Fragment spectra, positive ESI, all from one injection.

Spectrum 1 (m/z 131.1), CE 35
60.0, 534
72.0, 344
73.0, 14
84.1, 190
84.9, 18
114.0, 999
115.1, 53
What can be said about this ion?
Best ion formula, uncertain: C5H15N4+. This spectrum alone may not be enough to confirm it. Observed at 5.1 min.

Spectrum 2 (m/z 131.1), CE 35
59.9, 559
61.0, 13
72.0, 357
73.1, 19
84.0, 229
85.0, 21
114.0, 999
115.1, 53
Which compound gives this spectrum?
Best ion formula, uncertain: C5H15N4+. This spectrum alone may not be enough to confirm it. Observed at 5.1 min.

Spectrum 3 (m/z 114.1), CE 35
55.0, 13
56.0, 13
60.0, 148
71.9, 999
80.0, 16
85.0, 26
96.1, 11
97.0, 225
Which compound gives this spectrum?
Best ion formula, uncertain: C5H12N3+. This spectrum alone may not be enough to confirm it. Observed at 5.1 min.

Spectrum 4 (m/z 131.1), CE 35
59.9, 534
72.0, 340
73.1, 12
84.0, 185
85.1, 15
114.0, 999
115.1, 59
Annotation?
Best ion formula, uncertain: C5H15N4+. This spectrum alone may not be enough to confirm it. Observed at 5.1 min.

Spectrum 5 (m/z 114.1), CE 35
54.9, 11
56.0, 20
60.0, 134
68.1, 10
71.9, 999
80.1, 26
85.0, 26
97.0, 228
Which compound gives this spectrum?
Best ion formula, uncertain: C5H12N3+. This spectrum alone may not be enough to confirm it. Observed at 5.1 min.

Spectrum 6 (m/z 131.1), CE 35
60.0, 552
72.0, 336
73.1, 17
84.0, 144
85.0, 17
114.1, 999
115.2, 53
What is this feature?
Best ion formula, uncertain: C5H15N4+. This spectrum alone may not be enough to confirm it. Observed at 5.2 min.

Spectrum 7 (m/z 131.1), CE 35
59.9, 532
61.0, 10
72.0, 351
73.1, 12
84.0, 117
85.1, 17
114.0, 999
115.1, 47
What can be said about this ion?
Best ion formula, uncertain: C5H15N4+. This spectrum alone may not be enough to confirm it. Observed at 5.2 min.

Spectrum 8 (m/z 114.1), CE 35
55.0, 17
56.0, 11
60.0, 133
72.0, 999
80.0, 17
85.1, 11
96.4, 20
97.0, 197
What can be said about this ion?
Best ion formula, uncertain: C5H12N3+. This spectrum alone may not be enough to confirm it. Observed at 5.2 min.

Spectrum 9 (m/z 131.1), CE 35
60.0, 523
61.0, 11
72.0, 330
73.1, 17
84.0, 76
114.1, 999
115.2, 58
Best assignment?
Best ion formula, uncertain: C5H15N4+. This spectrum alone may not be enough to confirm it. Observed at 5.2 min.

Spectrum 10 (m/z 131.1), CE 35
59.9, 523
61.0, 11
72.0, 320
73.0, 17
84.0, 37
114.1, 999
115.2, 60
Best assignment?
Best ion formula, uncertain: C5H15N4+. This spectrum alone may not be enough to confirm it. Observed at 5.3 min.

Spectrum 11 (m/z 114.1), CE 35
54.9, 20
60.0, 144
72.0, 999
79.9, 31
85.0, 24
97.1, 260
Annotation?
Best ion formula, uncertain: C5H12N3+. This spectrum alone may not be enough to confirm it. Observed at 5.3 min.

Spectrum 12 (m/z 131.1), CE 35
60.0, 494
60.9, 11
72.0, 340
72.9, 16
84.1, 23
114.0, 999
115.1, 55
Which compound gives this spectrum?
Best ion formula, uncertain: C5H15N4+. This spectrum alone may not be enough to confirm it. Observed at 5.3 min.

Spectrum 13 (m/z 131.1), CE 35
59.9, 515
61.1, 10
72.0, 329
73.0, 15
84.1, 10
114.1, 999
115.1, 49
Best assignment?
Best ion formula, uncertain: C5H15N4+. This spectrum alone may not be enough to confirm it. Observed at 5.3 min.

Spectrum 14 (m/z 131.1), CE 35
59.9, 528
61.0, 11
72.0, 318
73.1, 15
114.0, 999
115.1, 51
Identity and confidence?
Best ion formula, uncertain: C5H15N4+. This spectrum alone may not be enough to confirm it. Observed at 5.4 min.

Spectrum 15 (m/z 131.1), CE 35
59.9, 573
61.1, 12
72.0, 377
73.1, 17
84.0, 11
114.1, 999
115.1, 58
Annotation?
Best ion formula, uncertain: C5H15N4+. This spectrum alone may not be enough to confirm it. Observed at 5.4 min.

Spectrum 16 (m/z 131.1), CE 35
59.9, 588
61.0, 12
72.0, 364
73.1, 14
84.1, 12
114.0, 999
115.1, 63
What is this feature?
Best ion formula, uncertain: C5H15N4+. This spectrum alone may not be enough to confirm it. Observed at 5.4 min.

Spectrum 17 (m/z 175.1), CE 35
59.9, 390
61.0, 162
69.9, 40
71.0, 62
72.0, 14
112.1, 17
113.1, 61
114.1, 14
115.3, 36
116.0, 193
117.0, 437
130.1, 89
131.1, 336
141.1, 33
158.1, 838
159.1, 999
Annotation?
Best ion formula, uncertain: C6H15N4O2+. This spectrum alone may not be enough to confirm it. Observed at 5.7 min.

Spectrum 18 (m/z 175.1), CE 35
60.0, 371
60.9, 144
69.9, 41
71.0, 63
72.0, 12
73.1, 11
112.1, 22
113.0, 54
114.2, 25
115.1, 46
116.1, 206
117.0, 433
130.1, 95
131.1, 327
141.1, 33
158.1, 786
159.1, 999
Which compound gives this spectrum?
Best ion formula, uncertain: C6H15N4O2+. This spectrum alone may not be enough to confirm it. Observed at 5.7 min.

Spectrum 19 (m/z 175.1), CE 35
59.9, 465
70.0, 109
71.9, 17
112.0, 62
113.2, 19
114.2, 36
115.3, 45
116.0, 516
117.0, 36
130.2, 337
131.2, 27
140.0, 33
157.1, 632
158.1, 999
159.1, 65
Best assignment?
Best ion formula, uncertain: C6H15N4O2+. This spectrum alone may not be enough to confirm it. Observed at 5.7 min.

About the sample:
Listed for the study as a whole: Medicago truncatula, blank sample
MS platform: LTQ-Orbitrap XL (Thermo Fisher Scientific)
Run details: organism: Medicago truncatula; tissue: shoot; cultivar: Jemalong A17; treatment: 34S-labeled
Data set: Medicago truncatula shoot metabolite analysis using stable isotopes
